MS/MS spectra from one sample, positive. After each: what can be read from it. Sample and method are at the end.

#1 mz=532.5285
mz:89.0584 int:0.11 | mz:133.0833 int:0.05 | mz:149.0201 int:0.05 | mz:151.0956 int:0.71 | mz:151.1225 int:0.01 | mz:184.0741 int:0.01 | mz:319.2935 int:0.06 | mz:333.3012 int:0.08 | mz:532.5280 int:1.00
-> C32H70NO4+; most likely C32H66O4 as [M+NH4]+. No structure assigned. It comes off at 7.8 min.
Peaks: 151.0956 C6H15O4+; 333.3012 C19H41O4+; 532.5280 C32H70NO4+ precursor
Structure candidates for C32H66O4 [M+NH4]+, most likely first: 2-[2-(2-hexacosoxyethoxy)ethoxy]ethanol, CCCCCCCCCCCCCCCCCCCCCCCCCCOCCOCCOCCO (0.37); 1-[2-[2-(2-tridecoxyethoxy)ethoxy]ethoxy]tridecane, CCCCCCCCCCCCCOCCOCCOCCOCCCCCCCCCCCCC (0.12); none of these (0.51)

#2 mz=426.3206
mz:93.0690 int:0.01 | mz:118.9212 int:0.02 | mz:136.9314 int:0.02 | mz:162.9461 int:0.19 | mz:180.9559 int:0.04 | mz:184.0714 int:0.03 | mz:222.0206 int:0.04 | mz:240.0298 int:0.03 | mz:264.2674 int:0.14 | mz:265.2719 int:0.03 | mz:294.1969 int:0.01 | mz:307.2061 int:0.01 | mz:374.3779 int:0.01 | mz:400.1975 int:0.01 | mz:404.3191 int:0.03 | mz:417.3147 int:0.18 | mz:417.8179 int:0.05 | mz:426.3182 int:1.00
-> Neutral losses: C6H10O5 to 264.2674. It comes off at 7.8 min.

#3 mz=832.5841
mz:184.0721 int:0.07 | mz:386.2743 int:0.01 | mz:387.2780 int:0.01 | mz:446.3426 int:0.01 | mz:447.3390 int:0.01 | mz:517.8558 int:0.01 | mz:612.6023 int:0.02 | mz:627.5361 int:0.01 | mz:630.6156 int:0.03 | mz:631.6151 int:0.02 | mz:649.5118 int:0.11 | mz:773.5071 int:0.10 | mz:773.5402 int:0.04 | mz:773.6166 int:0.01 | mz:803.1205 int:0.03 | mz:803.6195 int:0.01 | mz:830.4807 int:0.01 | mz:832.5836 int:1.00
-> Likely the lipid PC 40:7 (C48H82NO8P, [M+H]+). It comes off at 7.7 min.
Peaks: 184.0721 C5H15NO4P+; 446.3426 C31H44NO+; 627.5361 C41H71O4+; 630.6156 C42H80NO2+; 631.6151 C46H79+; 773.5071 C45H74O8P+ (loss of C3H9N); 773.5402 C45H76NO7P+•; 832.5836 C48H83NO8P+ precursor

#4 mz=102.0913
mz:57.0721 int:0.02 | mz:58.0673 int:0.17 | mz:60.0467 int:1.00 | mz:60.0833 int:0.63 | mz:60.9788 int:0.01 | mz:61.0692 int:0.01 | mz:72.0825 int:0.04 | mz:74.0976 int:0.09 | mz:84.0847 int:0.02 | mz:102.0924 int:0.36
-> Best ion formula, uncertain: C5H12NO+. It comes off at 7.7 min.

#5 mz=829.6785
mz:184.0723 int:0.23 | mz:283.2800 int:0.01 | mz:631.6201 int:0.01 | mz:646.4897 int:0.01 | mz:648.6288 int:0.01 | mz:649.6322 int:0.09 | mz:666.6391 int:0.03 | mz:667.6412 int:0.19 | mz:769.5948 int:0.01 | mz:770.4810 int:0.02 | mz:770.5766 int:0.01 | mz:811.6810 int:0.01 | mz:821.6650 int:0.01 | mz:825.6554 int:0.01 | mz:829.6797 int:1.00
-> A weak lead: SM 42:2;O3, C47H93N2O7P, [M+H]+. It comes off at 7.7 min.
Peaks: 184.0723 C5H15NO4P+; 631.6201 C46H79+; 648.6288 C42H82NO3+; 649.6322 C46H81O+; 666.6391 C42H84NO4+; 667.6412 C46H83O2+; 829.6797 C47H94N2O7P+ precursor

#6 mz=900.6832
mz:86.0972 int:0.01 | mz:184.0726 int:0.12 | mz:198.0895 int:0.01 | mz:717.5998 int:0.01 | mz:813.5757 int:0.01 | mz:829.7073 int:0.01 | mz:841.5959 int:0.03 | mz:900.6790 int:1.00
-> C54H95NO7P+; most likely C54H94NO7P as [M+H]+. No structure assigned. It comes off at 8.0 min.
Peaks: 86.0972 C5H12N+; 184.0726 C5H15NO4P+; 813.5757 C49H82O7P+ (loss of C5H13N); 900.6790 C54H95NO7P+ precursor

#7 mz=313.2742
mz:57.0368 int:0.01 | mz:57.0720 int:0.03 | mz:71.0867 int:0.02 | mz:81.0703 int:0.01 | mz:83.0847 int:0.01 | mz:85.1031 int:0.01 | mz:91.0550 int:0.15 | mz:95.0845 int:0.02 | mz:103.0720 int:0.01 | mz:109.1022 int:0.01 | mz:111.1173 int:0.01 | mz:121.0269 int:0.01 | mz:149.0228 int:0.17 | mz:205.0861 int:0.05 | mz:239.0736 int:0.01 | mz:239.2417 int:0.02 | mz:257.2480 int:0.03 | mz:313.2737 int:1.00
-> Ion formula C19H37O3+; adduct and structure open. May be an in-source fragment. It comes off at 8.0 min.

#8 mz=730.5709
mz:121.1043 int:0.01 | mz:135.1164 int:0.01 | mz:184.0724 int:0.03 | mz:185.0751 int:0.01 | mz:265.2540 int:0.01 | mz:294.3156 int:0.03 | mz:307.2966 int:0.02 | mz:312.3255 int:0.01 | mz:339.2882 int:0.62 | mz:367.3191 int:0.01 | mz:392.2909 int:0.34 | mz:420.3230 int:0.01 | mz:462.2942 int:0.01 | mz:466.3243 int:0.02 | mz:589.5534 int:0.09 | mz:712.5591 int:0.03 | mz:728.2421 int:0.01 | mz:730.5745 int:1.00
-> A weak lead: PE O-36:2, C41H80NO7P, [M+H]+. It comes off at 7.8 min.
Peaks: 184.0724 C5H15NO4P+; 294.3156 C20H40N+; 339.2882 C21H39O3+; 392.2909 C20H43NO4P+; 589.5534 C39H73O3+; 712.5591 C41H79NO6P+ (loss of H2O); 730.5745 C41H81NO7P+ precursor

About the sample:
Source: Homo sapiens
Preparation in this study: Serum lipid extraction.
Sample: material: serum; clinical group: secondary progressive multiple sclerosis; method: LC-QTOF positive mode
Data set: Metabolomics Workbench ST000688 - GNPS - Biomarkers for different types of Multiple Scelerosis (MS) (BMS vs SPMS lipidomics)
